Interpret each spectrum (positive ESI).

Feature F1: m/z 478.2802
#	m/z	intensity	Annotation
1	460.251	22
2	442.257	41
3	424.249	31	C26H34NO4+ (loss of 3 H2O)
4	367.226	52	C24H31O3+ (loss of C2H9NO4)
5	353.247	43	C24H33O2+ (loss of C2H7NO5)
6	349.216	100	C24H29O2+ (loss of C2H11NO5)
7	339.232	8	C23H31O2+ (loss of C3H9NO5)
8	336.239	9
9	335.236	42	C24H31O+ (loss of C2H9NO6)
10	331.205	50	C24H27O+ (loss of C2H13NO6)
11	321.221	20	C23H29O+ (loss of C3H11NO6)
12	317.223	9
13	303.210	19	C23H27+ (loss of C3H13NO7)
14	293.189	9
15	247.148	8	C19H19+
16	235.148	18	C18H19+
17	227.143	8	C16H19O+
18	211.149	9	C16H19+
19	209.132	9	C16H17+
20	208.064	20
21	199.149	9	C15H19+
22	197.132	8	C15H17+
23	183.116	18	C14H15+
24	175.112	12	C12H15O+
25	173.133	19	C13H17+
26	159.117	25	C12H15+
27	158.081	10	C7H12NO3+
28	157.101	9	C12H13+
29	145.101	18	C11H13+
30	126.022	62
31	120.081	44	C8H10N+
32	119.086	9	C9H11+
33	95.086	10	C7H11+
34	93.070	8	C7H9+
35	85.065	19	C5H9O+
36	76.039	23	C2H6NO2+
-> C26H40NO7+; most likely C26H39NO7 as [M+H]+. No structure assigned. This scan alone may not settle the call. Confidence 0.80. tR 3.9 min.

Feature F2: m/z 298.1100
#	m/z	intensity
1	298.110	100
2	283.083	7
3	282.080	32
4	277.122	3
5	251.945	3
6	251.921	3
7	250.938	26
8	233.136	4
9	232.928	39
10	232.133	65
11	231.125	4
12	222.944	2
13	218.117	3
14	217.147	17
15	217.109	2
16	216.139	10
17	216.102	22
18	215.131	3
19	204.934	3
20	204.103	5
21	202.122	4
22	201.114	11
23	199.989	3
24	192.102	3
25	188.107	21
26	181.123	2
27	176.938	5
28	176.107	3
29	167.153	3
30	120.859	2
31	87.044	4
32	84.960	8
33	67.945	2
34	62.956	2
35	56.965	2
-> Reads as calcium adduct ion (CaC8H24N3O4S+). Confidence 0.52. tR 3.9 min.

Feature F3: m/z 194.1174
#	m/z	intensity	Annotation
1	194.117	100	C11H16NO2+ precursor
2	136.047	2
3	135.044	53	C8H7O2+ (loss of C3H9N)
4	107.049	3	C7H7O+ (loss of C4H9NO)
5	89.060	3
6	58.066	16	C3H8N+ (loss of C8H8O2)
-> Tentatively (4-carboxyphenyl)methyl-trimethylazanium, C[N+](C)(C)Cc1ccc(C(=O)O)cc1 (C11H16NO2, [M]+). Confidence 0.58. tR 3.9 min.
Possible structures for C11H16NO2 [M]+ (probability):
  (4-carboxyphenyl)methyl-trimethylazanium, C[N+](C)(C)Cc1ccc(C(=O)O)cc1, p=0.58
  (3-carboxyphenyl)methyl-trimethylazanium, C[N+](C)(C)Cc1cccc(C(=O)O)c1, p=0.06
  other, p=0.36

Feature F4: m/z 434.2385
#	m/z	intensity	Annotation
1	238.151	2
2	237.148	41	C14H21O3+ (loss of C6H15NO6)
3	182.089	4
4	181.086	100	C10H13O3+
5	135.080	12	C9H11O+
-> C20H36NO9+; most likely C20H32O9 as [M+NH4]+. No structure assigned. Confidence 0.74. tR 4.0 min.

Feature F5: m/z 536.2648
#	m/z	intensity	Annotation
1	536.265	20	C26H43NNaO7S+ precursor
2	519.258	2
3	518.254	17	C26H41NNaO6S+ (loss of H2O)
4	500.243	4
5	412.254	5
6	411.250	37	C24H36NaO4+ (loss of C2H7NO3S)
7	393.240	7
8	148.004	100
9	128.018	2
10	126.022	2
-> Tentatively CC(CCC(=O)NCCS(=O)(=O)O)C1CCC2C3C(O)CC4CC(O)CCC4(C)C3CC(=O)C12C or a related isomer (C26H43NO7S, [M+Na]+). Confidence 0.64. tR 3.8 min.

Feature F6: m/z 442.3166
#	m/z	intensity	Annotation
1	389.268	25	C24H37O4+ (loss of 2 H2O + NH3)
2	372.261	21
3	371.258	98	C24H35O3+ (loss of H9NO3)
4	354.253	14
5	353.248	100	C24H33O2+ (loss of H11NO4)
6	343.262	6	C23H35O2+ (loss of CH9NO4)
7	335.238	17
8	317.226	5
9	311.200	4	C21H27O2+ (loss of C3H17NO4)
10	271.170	5
11	245.153	6
12	232.929	5
13	225.163	5	C17H21+
14	211.149	5	C16H19+
15	205.095	4
16	185.096	4
17	161.132	4
18	159.117	4
19	157.101	4
20	145.101	5	C11H13+
21	143.085	3
22	133.101	3
23	131.873	3
24	117.071	3
25	109.101	3
26	95.085	6	C7H11+
27	93.070	3
28	76.097	3
-> Tentatively CC(CCC(=O)O)C1CCC2C3C(O)C(O)C4CC(O)CCC4(C)C3CC(O)C12C (C24H40O6, [M+NH4]+). Confidence 0.67. tR 4.0 min.
Possible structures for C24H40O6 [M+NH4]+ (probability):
  CC(CCC(=O)O)C1CCC2C3C(O)C(O)C4CC(O)CCC4(C)C3CC(O)C12C, p=0.67
  CC(CCC(=O)O)C1CCC2C3C(O)CC4(O)CC(O)CCC4(C)C3CC(O)C12C, p=0.04
  2b-Hydroxycholate, CC(CCC(=O)O)C1CCC2C3C(O)CC4CC(O)C(O)CC4(C)C3CC(O)C12C, p=0.03
  other, p=0.26

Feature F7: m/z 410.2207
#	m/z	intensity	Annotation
1	410.219	11	C18H36NO7S+ precursor
2	393.215	5
3	392.255	3
4	392.212	20
5	374.199	12	C18H32NO5S+ (loss of 2 H2O)
6	326.177	5
7	232.144	4
8	231.141	100	C12H23O2S+ (loss of C6H13NO5)
9	213.832	3
10	171.137	20	C10H19O2+
11	153.128	53	C10H17O+
12	143.089	4
13	135.117	43	C10H15+
14	113.060	3
15	111.080	5	C7H11O+
16	107.085	10	C8H11+
17	97.065	6	C6H9O+
18	95.086	4	C7H11+
19	93.070	3
20	81.070	5	C6H9+
21	75.039	2
22	69.070	4
23	61.011	6	C2H5S+
-> C18H36NO7S+; most likely C18H35NO7S as [M+H]+. No structure assigned. Confidence 0.77. tR 4.0 min.

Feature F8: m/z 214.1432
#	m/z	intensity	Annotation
1	214.144	80	C11H20NO3+ precursor
2	204.934	9
3	194.948	5
4	177.128	6
5	176.939	27
6	174.088	5
7	172.134	44	C9H18NO2+ (loss of C2H2O)
8	168.138	100	C10H18NO+ (loss of CH2O2)
9	161.884	5
10	158.928	6
11	153.063	4
12	150.127	15	C10H16N+ (loss of CH2O2 + H2O)
13	137.096	16	C9H13O+ (loss of C2H7NO2)
14	132.903	5
15	126.128	43	C8H16N+ (loss of C3H4O3)
16	123.081	5	C8H11O+ (loss of C3H9NO2)
17	121.101	4	C9H13+ (loss of C2H7NO3)
18	109.101	7	C8H13+ (loss of C3H7NO3)
19	107.866	4
20	97.065	7	C6H9O+ (loss of C5H11NO2)
21	95.086	6	C7H11+ (loss of C4H9NO3)
22	88.076	30	C4H10NO+ (loss of C7H10O2)
23	86.097	7	C5H12N+ (loss of C6H8O3)
24	84.960	22
25	70.065	5	C4H8N+ (loss of C7H12O3)
26	69.070	8	C5H9+ (loss of C6H11NO3)
27	68.966	3
28	58.065	5	C3H8N+ (loss of C8H12O3)
29	57.070	5	C4H9+ (loss of C7H11NO3)
30	56.965	5
-> C11H20NO3+; most likely C11H19NO3 as [M+H]+. No structure assigned. Confidence 0.82. tR 3.9 min.
Possible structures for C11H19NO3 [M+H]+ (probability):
  4-methyl-2-[[(Z)-4-oxopent-2-en-2-yl]amino]pentanoic acid, CC(=O)C=C(C)NC(CC(C)C)C(=O)O, p=0.18
  CCC(C)C(NC(C)=CC(C)=O)C(=O)O (in silico), p=0.03
  other, p=0.79

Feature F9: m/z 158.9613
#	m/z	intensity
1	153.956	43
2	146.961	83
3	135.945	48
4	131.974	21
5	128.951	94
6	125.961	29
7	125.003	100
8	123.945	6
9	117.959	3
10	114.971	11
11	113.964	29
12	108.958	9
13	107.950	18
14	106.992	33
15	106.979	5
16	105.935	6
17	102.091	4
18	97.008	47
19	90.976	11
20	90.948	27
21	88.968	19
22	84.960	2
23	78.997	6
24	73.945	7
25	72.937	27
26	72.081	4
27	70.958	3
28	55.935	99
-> Likely inorganic or metal-containing ion. Confidence 0.80. tR 3.9 min.

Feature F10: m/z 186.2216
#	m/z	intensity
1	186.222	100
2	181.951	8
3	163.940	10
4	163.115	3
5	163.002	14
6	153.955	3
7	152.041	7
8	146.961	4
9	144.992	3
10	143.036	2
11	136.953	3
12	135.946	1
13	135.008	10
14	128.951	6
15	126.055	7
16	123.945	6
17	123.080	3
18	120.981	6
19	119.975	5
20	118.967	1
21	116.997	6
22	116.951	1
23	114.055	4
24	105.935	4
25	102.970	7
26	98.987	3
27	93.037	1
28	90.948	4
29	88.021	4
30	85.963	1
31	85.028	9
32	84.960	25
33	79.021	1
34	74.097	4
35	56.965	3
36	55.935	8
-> Ion formula probably C12H28N+. The call may need more than this one scan. tR 3.9 min.

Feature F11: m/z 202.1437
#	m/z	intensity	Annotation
1	160.133	15	C8H18NO2+ (loss of C2H2O)
2	156.138	12	C9H18NO+ (loss of CH2O2)
3	115.131	3
4	114.128	100	C7H16N+ (loss of C3H4O3)
-> Likely N-Acetylaminooctanoic acid, CCCCCCC(NC(C)=O)C(=O)O (C10H19NO3, [M+H]+). Confidence 0.73. tR 3.9 min.
Possible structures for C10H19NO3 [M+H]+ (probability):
  N-Acetylaminooctanoic acid, CCCCCCC(NC(C)=O)C(=O)O, p=0.73
  other, p=0.27

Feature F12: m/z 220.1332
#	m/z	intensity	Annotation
1	220.133	18	C13H18NO2+ precursor
2	202.123	62	C13H16NO+ (loss of H2O)
3	174.985	6
4	165.056	3
5	161.060	3
6	132.080	4
7	119.086	3
8	119.049	11	C8H7O+ (loss of C5H11NO)
9	105.070	2
10	90.977	81
11	83.049	3
12	69.070	100	C5H9+ (loss of C8H9NO2)
13	69.034	20	C4H5O+ (loss of C9H13NO)
-> C13H18NO2+; most likely C13H17NO2 as [M+H]+. No structure assigned. Confidence 0.73. tR 3.9 min.

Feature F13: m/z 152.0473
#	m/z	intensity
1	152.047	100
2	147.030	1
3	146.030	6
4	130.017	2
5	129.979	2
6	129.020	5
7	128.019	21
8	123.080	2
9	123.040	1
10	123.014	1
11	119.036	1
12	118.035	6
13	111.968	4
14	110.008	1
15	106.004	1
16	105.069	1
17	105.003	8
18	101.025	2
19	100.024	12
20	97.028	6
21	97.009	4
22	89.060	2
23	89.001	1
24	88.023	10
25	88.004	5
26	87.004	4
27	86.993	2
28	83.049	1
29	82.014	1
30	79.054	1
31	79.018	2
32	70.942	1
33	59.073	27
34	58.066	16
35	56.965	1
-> Ion formula C6H11KNO+; adduct and structure open. Another ion of the same compound would help confirm this. tR 4.0 min.

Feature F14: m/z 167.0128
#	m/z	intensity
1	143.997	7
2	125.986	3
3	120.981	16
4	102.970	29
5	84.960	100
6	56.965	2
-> Likely inorganic or metal-containing ion. Confidence 0.80. tR 4.0 min.

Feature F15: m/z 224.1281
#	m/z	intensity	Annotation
1	224.128	53	C12H18NO3+ precursor
2	201.973	4
3	200.973	27
4	199.997	3
5	188.107	3
6	177.956	25
7	176.980	4
8	174.993	4
9	169.105	4
10	168.102	92	C9H14NO2+ (loss of C3H4O)
11	165.054	5	C9H9O3+ (loss of C3H9N)
12	160.986	2
13	159.969	33
14	156.983	9
15	155.975	39
16	153.959	2
17	150.091	29	C9H12NO+ (loss of C3H6O2)
18	149.096	2
19	141.959	25
20	137.964	4
21	132.958	3
22	131.975	17
23	121.065	7	C8H9O+ (loss of C4H9NO2)
24	113.964	38
25	109.084	2
26	108.081	100	C7H10N+ (loss of C5H8O3)
27	107.085	3
28	93.070	13	C7H9+ (loss of C5H9NO3)
29	79.054	3
30	57.034	36	C3H5O+ (loss of C9H13NO2)
-> Ion formula probably C12H18NO3+. Confidence 0.89. tR 4.0 min.

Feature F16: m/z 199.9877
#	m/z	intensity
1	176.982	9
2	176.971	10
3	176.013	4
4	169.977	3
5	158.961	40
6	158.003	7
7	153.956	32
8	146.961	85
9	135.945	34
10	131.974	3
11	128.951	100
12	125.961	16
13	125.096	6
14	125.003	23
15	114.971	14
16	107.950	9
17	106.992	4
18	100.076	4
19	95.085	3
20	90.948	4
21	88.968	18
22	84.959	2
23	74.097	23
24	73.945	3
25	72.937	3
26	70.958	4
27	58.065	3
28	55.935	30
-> Likely inorganic or metal-containing ion. Confidence 0.80. tR 3.9 min.
